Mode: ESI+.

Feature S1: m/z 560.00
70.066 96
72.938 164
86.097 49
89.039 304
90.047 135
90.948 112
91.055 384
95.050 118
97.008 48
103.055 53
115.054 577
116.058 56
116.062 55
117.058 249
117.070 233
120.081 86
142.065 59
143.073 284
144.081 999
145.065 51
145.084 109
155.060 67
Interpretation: Reads as inorganic or metal-containing ion. This scan alone may not settle the call. Estimated probability 0.78. RT 6.5 min.

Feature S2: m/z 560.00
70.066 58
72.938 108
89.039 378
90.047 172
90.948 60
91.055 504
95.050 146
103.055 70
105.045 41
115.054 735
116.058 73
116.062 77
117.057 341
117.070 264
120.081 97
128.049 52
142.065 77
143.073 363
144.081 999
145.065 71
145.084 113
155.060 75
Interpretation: Reads as inorganic or metal-containing ion. This scan alone may not settle the call. Estimated probability 0.78. RT 6.6 min.

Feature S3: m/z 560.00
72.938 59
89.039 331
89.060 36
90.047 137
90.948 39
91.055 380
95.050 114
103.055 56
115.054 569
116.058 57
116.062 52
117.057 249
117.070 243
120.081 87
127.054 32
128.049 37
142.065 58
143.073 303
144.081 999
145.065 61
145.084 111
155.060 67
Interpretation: Reads as inorganic or metal-containing ion. This scan alone may not settle the call. Estimated probability 0.78. RT 6.6 min.

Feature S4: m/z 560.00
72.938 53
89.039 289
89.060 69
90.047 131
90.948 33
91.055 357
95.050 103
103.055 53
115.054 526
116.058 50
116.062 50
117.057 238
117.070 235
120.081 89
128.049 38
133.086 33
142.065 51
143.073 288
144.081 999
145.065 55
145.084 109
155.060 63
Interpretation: Reads as inorganic or metal-containing ion. This scan alone may not settle the call. Estimated probability 0.78. RT 6.6 min.

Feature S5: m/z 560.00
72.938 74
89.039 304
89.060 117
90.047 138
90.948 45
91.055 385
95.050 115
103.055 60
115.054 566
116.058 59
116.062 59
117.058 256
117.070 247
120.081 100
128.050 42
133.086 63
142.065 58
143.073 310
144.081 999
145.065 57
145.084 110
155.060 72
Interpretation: Reads as inorganic or metal-containing ion. This scan alone may not settle the call. Estimated probability 0.78. RT 6.6 min.

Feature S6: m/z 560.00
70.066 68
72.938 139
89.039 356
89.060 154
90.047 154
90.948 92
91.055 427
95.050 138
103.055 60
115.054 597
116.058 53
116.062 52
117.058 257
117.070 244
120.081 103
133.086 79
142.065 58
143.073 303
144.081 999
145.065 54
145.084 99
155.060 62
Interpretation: Reads as inorganic or metal-containing ion. This scan alone may not settle the call. Estimated probability 0.78. RT 6.6 min.

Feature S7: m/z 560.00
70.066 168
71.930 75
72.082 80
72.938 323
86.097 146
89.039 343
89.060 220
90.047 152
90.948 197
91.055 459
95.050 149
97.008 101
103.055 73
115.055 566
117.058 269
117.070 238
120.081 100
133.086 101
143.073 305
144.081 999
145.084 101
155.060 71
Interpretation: Reads as inorganic or metal-containing ion. This scan alone may not settle the call. Estimated probability 0.78. RT 6.7 min.

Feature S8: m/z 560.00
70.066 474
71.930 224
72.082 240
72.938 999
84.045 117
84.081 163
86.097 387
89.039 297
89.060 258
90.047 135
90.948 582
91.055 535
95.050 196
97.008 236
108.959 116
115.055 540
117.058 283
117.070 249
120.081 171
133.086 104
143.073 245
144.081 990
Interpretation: Reads as inorganic or metal-containing ion. This scan alone may not settle the call. Estimated probability 0.78. RT 6.7 min.

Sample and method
MS platform: Q Exactive
Sample: material: sewage sludge
Data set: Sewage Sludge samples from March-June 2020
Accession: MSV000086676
